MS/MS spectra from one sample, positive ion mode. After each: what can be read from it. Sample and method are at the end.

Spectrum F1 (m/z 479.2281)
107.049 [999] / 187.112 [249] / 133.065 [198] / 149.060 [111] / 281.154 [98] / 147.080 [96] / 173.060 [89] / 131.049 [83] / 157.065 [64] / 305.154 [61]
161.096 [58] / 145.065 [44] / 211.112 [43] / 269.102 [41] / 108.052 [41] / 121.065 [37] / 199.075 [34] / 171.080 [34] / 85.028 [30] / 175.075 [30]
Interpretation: [M+H]+ of C25H34O9; a weak lead is OCC1OC(OC(CCc2ccc(O)cc2)CC(O)CCc2ccc(O)cc2)C(O)C(O)C1O or something close to it. Retention time: 3.5 min.
Possible structures for C25H34O9 [M+H]+ (probability): OCC1OC(OC(CCc2ccc(O)cc2)CC(O)CCc2ccc(O)cc2)C(O)C(O)C1O, p=58% | OCC1OC(OC(CCCCc2ccc(O)c(O)c2)CCc2ccc(O)cc2)C(O)C(O)C1O, p=5% | other, p=37%

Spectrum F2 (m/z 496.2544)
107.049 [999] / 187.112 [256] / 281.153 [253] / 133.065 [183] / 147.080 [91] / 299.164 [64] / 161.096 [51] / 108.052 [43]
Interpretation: [M+NH4]+ of C25H34O9; a weak lead is OCC1OC(OC(CCc2ccc(O)cc2)CC(O)CCc2ccc(O)cc2)C(O)C(O)C1O or something close to it. Retention time: 3.5 min.
Possible structures for C25H34O9 [M+NH4]+ (probability): OCC1OC(OC(CCc2ccc(O)cc2)CC(O)CCc2ccc(O)cc2)C(O)C(O)C1O, p=52% | OCC1OC(OC(CCc2ccc(O)cc2)C(O)CCCc2ccc(O)cc2)C(O)C(O)C1O, p=6% | other, p=42%

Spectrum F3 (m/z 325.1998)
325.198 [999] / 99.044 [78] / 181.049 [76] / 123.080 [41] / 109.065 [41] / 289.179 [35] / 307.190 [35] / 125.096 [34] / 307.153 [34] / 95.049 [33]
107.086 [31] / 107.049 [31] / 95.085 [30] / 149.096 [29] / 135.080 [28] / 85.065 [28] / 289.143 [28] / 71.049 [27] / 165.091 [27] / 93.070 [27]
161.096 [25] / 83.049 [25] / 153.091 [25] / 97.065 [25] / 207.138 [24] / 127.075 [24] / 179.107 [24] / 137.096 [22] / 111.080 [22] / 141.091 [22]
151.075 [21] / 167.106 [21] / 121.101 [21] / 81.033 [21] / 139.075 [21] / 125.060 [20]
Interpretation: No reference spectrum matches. Candidate ion formulas, none certain: C18H29O5+ (91% of fragment height). Mass differences fit H2O to 307.190, 2 H2O to 289.179. By mass alone: 125.096 C8H13O+, 123.080 C8H11O+, 109.065 C7H9O+, 99.044 C5H7O2+, 95.049 C6H7O+. Retention time: 3.6 min.

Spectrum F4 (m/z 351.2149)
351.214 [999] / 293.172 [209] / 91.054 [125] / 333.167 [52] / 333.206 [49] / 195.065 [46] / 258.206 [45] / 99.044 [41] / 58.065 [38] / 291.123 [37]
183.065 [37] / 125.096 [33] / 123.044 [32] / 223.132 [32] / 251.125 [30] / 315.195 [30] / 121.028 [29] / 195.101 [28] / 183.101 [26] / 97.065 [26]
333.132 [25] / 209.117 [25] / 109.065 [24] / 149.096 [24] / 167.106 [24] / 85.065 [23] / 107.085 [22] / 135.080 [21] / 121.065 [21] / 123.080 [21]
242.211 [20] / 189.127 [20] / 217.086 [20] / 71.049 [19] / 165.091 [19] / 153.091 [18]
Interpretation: Tentative composition C20H31O5+. A better scan would help confirm this. Retention time: 3.6 min.

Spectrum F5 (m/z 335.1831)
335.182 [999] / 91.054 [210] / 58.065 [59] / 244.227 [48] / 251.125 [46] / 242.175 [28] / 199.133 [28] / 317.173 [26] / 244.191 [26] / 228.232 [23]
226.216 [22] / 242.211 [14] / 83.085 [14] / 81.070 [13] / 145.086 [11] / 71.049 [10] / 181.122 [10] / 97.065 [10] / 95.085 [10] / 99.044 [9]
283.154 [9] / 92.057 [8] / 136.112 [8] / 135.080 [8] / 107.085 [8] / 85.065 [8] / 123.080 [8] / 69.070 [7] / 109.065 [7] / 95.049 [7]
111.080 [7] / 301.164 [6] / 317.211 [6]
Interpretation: Ion C17H28NaO5+, likely [M+Na]+ of C17H28O5; structure open. A better scan would help confirm this. Retention time: 3.6 min.

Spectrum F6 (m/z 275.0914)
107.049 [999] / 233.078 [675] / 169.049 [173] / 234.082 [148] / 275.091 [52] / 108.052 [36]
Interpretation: Likely phloretin, O=C(CCc1ccc(O)cc1)c1c(O)cc(O)cc1O (C15H14O5, [M+H]+). Class: Linear 1,3-diarylpropanoids. Retention time: 3.6 min.
Possible structures for C15H14O5 [M+H]+ (probability): phloretin, O=C(CCc1ccc(O)cc1)c1c(O)cc(O)cc1O, p=90% | other, p=10%

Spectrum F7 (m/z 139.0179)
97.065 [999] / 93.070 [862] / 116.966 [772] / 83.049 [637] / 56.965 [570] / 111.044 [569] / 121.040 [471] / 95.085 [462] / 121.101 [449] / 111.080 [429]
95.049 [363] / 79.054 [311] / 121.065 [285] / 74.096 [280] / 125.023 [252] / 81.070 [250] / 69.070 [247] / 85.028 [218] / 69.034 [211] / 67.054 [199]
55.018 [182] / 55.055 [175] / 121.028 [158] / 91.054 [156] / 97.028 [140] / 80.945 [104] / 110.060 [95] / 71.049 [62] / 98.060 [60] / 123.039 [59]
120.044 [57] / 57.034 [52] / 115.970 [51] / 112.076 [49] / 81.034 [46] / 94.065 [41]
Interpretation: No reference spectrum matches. Formula: undetermined. By mass alone: 57.034 C3H5O+, 55.055 C4H7+. Retention time: 3.6 min.

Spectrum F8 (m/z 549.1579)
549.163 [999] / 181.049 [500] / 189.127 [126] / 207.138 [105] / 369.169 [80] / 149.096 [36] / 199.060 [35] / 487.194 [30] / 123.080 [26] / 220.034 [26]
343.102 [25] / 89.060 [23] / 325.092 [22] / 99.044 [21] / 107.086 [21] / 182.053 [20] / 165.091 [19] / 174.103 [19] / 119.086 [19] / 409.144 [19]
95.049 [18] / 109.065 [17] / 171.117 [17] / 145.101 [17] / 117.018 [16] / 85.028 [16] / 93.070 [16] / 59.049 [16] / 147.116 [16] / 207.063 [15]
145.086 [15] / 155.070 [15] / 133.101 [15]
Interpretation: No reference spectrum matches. Candidate ion formulas, none certain: C24H30NaO13+ (89% of fragment height). The first would be C24H30O13 as [M+Na]+. By mass alone: 149.096 C10H13O+, 123.080 C8H11O+. Retention time: 3.7 min.

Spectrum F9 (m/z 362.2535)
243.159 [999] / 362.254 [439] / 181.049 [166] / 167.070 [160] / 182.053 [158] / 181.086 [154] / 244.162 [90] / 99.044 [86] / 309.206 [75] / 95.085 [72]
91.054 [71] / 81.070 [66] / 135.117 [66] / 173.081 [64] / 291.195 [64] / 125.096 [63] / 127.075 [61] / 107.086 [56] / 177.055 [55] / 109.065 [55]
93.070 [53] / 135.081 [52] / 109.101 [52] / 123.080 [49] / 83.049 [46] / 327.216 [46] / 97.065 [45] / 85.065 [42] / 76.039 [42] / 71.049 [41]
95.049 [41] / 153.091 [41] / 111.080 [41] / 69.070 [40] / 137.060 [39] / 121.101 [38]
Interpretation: Tentative composition C18H36NO6+. Retention time: 3.7 min.

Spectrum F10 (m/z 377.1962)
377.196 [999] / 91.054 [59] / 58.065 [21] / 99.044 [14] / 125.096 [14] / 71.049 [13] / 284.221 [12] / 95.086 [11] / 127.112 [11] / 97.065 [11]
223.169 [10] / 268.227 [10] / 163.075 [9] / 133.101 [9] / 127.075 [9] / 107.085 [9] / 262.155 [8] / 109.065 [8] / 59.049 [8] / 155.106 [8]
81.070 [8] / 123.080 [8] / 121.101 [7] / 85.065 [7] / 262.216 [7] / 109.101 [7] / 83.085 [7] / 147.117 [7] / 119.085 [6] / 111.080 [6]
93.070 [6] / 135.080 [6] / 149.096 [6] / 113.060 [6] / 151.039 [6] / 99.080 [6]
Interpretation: Tentative composition C21H29O6+. Retention time: 3.7 min.

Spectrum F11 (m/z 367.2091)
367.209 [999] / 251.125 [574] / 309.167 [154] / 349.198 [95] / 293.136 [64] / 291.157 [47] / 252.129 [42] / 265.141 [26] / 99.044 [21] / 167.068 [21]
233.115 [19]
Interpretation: Ion C18H32NaO6+, likely [M+Na]+ of C18H32O6; structure open. Retention time: 3.7 min.

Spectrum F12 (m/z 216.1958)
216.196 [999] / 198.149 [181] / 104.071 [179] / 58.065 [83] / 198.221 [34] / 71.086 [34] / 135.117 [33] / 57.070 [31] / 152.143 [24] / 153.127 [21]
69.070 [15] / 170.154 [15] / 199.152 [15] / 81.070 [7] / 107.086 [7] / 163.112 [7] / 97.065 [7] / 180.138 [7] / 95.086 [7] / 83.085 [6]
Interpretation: Ion C12H26NO2+, likely [M+H]+ of C12H25NO2; structure open. Class: Carboxylic acids and derivatives. Retention time: 3.7 min.

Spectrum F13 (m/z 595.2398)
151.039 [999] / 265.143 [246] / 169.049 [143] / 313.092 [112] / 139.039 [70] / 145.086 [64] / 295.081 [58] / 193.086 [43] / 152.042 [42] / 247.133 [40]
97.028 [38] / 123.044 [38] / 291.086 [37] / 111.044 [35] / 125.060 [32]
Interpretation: Tentative composition C29H39O13+. Retention time: 3.8 min.

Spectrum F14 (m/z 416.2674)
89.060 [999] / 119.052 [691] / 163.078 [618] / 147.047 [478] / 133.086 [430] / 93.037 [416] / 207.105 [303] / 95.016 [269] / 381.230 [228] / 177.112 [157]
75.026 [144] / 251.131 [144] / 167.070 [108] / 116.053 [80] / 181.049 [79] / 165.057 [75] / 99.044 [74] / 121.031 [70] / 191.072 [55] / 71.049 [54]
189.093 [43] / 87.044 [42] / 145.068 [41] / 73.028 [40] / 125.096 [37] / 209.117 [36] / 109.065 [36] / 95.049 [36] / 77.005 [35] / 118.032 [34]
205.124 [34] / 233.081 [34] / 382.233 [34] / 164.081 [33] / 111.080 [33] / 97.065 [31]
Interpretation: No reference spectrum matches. Formula: undetermined. Mass differences fit H2O + NH3 to 381.230. By mass alone: 133.086 C6H13O3+, 99.044 C5H7O2+, 89.060 C4H9O2+, 71.049 C4H7O+. Possible markers: 133.086 (polyethylene glycol unit), 89.060 (polyethylene glycol unit). Retention time: 3.8 min.

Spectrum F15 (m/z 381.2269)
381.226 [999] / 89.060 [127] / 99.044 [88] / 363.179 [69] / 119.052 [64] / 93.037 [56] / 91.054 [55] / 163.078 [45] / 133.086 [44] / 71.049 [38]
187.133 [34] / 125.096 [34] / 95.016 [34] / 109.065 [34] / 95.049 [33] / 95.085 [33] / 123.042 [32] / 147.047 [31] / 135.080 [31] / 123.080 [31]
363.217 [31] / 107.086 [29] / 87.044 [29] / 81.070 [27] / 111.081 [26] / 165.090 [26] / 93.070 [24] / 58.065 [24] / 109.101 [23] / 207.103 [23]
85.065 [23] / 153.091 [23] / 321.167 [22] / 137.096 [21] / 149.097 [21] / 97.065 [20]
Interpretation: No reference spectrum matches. Formula: undetermined. Mass differences fit H2O to 363.217. By mass alone: 133.086 C6H13O3+, 99.044 C5H7O2+, 91.054 C7H7+, 89.060 C4H9O2+, 71.049 C4H7O+. Possible markers: 133.086 (polyethylene glycol unit), 91.054 (benzyl or tropylium), 89.060 (polyethylene glycol unit). Retention time: 3.8 min.

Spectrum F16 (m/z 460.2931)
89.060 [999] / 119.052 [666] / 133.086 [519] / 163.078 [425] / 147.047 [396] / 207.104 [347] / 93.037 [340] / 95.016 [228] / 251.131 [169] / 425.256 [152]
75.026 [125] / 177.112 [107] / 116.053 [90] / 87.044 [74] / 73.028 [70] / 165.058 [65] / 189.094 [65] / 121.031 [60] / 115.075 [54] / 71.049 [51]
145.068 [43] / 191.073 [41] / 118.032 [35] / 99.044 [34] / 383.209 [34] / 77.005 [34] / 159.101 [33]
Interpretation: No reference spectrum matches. Formula: undetermined. Mass differences fit H2O + NH3 to 425.256. By mass alone: 133.086 C6H13O3+, 115.075 C6H11O2+, 89.060 C4H9O2+, 87.044 C4H7O2+, 73.028 C3H5O2+. Possible markers: 133.086 (polyethylene glycol unit), 89.060 (polyethylene glycol unit). Retention time: 3.9 min.

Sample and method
Source given for the study: built environment
Instrument: Q Exactive
Sample: material: metal surface swab; surface location: garbage_can; extract: 50% ethanol; setting: research building; method: C18 positive ESI Q Exactive Plus
Study: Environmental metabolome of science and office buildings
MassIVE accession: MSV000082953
